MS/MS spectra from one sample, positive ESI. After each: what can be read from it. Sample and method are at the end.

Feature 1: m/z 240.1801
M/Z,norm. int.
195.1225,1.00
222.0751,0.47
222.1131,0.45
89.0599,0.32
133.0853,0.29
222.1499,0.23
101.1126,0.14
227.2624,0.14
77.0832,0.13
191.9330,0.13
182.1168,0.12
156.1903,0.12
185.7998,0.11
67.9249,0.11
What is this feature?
Composition C10H26NO5+; not identified further. A better scan would help confirm this. Observed at 85 s.

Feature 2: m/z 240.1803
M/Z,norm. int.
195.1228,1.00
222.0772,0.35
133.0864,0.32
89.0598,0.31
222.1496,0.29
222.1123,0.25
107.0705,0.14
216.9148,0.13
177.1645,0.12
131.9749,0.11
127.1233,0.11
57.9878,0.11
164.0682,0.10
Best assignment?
Composition C10H26NO5+; not identified further. A better scan would help confirm this. Observed at 87 s.

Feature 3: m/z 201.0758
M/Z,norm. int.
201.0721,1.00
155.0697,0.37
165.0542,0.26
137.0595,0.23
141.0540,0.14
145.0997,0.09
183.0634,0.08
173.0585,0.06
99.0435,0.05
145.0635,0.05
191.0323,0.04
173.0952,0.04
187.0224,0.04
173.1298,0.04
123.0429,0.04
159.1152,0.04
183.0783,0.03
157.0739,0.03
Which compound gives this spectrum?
Precursor loses 2 H2O to 165.0542, CH2O2 to 155.0697, C2H4O2 to 141.0540, CH2O2 + H2O to 137.0595. Ranked ion formulas (unconfirmed): C9H13O5+ (score 0.86, explains 48%). The first would be C9H12O5 as [M+H]+. If C9H13O5+: main product ions: 165.0542 C9H9O3+, 155.0697 C8H11O3+, 141.0540 C7H9O3+, 137.0595 C8H9O2+, 123.0429 C7H7O2+, 99.0435 C5H7O2+. Observed at 88 s.

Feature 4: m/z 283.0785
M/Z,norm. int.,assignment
283.0778,1.00,precursor
265.0676,0.12,C11H14NaO6+ loss of H2O
221.0783,0.04,C10H14NaO4+ loss of CH2O3
195.0636,0.03,
237.0750,0.03,
265.1043,0.02,
209.0796,0.02,C11H13O4+ loss of H3NaO3
88.0268,0.01,
223.0600,0.01,C11H11O5+ loss of H5NaO2
253.0002,0.01,
84.9281,0.01,
239.0895,0.01,
193.0493,0.01,C10H9O4+ loss of CH7NaO3
207.0589,0.01,
Identity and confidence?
Ion formula probably C11H16NaO7+. A better scan would help confirm this. Observed at 89 s.

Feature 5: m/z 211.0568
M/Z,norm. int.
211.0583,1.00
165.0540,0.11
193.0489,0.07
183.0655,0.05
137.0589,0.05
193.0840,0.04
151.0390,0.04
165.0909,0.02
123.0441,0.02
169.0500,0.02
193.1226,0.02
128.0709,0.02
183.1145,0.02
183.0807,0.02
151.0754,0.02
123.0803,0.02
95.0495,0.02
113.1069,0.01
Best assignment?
No annotation. Observed at 96 s.

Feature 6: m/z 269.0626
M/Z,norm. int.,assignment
269.0624,1.00,precursor
251.0520,0.12,C10H12NaO6+ loss of H2O
251.0884,0.07,
225.0724,0.05,C9H14NaO5+ loss of CO2
179.0680,0.04,C8H12NaO3+ loss of C2H2O4
223.0583,0.04,
207.0620,0.03,C9H12NaO4+ loss of CH2O3
209.0427,0.03,
157.0852,0.02,C8H13O3+
127.8930,0.02,
177.0542,0.02,C10H9O3+ loss of H5NaO4
231.0159,0.02,
237.0372,0.02,C9H10NaO6+ loss of CH4O
141.0532,0.02,
207.0991,0.01,
178.0729,0.01,
167.0324,0.01,C8H7O4+
195.0645,0.01,C10H11O4+ loss of H3NaO3
Best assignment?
Ion C10H14NaO7+, likely [M+Na]+ of C10H14O7; structure open. Observed at 98 s.

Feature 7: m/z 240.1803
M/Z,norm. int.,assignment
195.1222,1.00,C8H19O5+ loss of C2H7N
89.0591,0.34,C4H9O2+
133.0853,0.32,
222.1113,0.27,
70.0651,0.24,
222.1475,0.21,
222.0764,0.21,
151.0959,0.09,C6H15O4+ loss of C4H11NO
227.2678,0.08,
133.1444,0.08,
180.0623,0.08,
83.0209,0.08,
149.1427,0.08,
156.0437,0.08,
51.0085,0.08,
100.8677,0.08,
62.0461,0.07,
Which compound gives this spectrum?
Composition C10H26NO5+; not identified further. Class: Organooxygen compounds. A better scan would help confirm this. Observed at 99 s.

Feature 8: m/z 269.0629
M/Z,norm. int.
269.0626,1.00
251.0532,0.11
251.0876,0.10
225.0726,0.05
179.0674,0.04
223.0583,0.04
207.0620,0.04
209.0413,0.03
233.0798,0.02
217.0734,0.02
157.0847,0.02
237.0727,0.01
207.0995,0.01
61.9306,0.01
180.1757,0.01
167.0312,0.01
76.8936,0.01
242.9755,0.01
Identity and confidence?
Ion C10H14NaO7+, likely [M+Na]+ of C10H14O7; structure open. Observed at 100 s.

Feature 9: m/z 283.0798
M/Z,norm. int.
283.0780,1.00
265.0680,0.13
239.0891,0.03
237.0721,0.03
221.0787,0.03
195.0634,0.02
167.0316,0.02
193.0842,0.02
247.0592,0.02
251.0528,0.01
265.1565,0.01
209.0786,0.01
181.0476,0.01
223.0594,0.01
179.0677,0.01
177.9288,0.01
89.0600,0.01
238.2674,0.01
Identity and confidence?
Precursor loses H2O to 265.0680, CH4O to 251.0528, 2 H2O to 247.0592, CO2 to 239.0891. Low-mass fragments fit 89.0600 C4H9O2+. Ranked ion formulas (unconfirmed): C12H12N4NaO3+ (score 0.14, explains 72%). Observed at 102 s.

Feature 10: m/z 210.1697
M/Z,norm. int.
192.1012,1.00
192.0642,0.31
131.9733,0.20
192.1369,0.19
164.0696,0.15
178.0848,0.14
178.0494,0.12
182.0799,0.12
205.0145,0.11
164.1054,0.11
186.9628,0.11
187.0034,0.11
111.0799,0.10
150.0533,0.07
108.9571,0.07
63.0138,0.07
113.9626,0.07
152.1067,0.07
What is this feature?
Ion formula probably C9H24NO4+. This ion alone may not settle the call. Observed at 108 s.

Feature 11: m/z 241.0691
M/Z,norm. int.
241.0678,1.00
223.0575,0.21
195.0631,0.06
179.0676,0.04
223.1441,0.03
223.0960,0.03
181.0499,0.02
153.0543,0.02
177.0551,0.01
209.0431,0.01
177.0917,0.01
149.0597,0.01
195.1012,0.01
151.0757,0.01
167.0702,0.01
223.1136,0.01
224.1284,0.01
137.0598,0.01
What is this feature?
Precursor loses H2O to 223.0575, CH2O2 to 195.0631. Low-mass fragments fit 167.0702 C9H11O3+, 153.0543 C8H9O3+. Ranked ion formulas (unconfirmed): C10H10N4NaO2+ (score 0.23, explains 55%); C5H14N4O5P+ (score 0.08, explains 36%). Observed at 110 s.

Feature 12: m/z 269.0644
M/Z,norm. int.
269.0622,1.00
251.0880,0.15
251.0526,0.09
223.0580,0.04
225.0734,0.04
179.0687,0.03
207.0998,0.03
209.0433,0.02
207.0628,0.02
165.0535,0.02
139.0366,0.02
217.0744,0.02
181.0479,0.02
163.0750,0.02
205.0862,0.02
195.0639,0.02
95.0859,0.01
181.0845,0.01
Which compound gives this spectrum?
Precursor loses H2O to 251.0526, CO2 to 225.0734, CH2O2 to 223.0580, C2H4O2 to 209.0433. Observed at 112 s.

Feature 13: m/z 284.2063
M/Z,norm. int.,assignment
239.1483,1.00,C10H23O6+ loss of C2H7N
133.0854,0.80,C6H13O3+
89.0593,0.47,C4H9O2+
266.0718,0.20,
242.9963,0.19,
261.0070,0.18,
266.1034,0.11,
266.1407,0.10,
177.1128,0.10,
107.0701,0.09,C4H11O3+
151.0959,0.09,C6H15O4+
195.1223,0.08,C8H19O5+ loss of C4H11NO
266.1762,0.06,
277.7786,0.06,
154.0868,0.06,
153.0545,0.06,
186.1350,0.06,
113.0283,0.06,
Which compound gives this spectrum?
Ion C12H30NO6+, likely [M+NH4]+ of C12H26O6; structure open. Class: Organooxygen compounds. Observed at 115 s.
Structure candidates for C12H26O6 [M+NH4]+, most likely first: 3,6,9,12,15-Pentaoxaheptadecan-1-ol, CCOCCOCCOCCOCCOCCO: 0.41; none of these: 0.59

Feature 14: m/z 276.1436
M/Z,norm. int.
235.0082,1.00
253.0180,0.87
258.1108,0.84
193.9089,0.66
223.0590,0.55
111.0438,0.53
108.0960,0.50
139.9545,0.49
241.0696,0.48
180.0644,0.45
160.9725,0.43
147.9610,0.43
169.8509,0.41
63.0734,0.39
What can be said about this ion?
Ion formula probably C12H22NO6+. This ion alone may not settle the call. Observed at 120 s.

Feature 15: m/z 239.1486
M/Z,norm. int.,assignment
89.0593,1.00,C4H9O2+
133.0856,0.65,C6H13O3+
221.0784,0.24,
239.1477,0.13,precursor
193.0853,0.09,
177.0889,0.08,
107.0697,0.08,C4H11O3+
151.0962,0.07,C6H15O4+ loss of C4H8O2
195.0628,0.07,
177.1117,0.06,C8H17O4+ loss of C2H6O2
195.1223,0.05,C8H19O5+ loss of C2H4O
179.0701,0.05,
221.0445,0.04,
151.0741,0.03,
179.0320,0.03,
175.0739,0.03,
181.0466,0.03,
203.0691,0.02,
Annotation?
[M+H]+ of C10H22O6; best candidate, uncertain: pentaethylene glycol, OCCOCCOCCOCCOCCO. Class: Organooxygen compounds. Observed at 122 s.
Structure candidates for C10H22O6 [M+H]+, most likely first: pentaethylene glycol, OCCOCCOCCOCCOCCO: 0.51; none of these: 0.49

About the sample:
Source given for the study: environmental samples
MS platform: LTQ Orbitrap Elite
Run details: material: sea spray aerosol on filter
Project: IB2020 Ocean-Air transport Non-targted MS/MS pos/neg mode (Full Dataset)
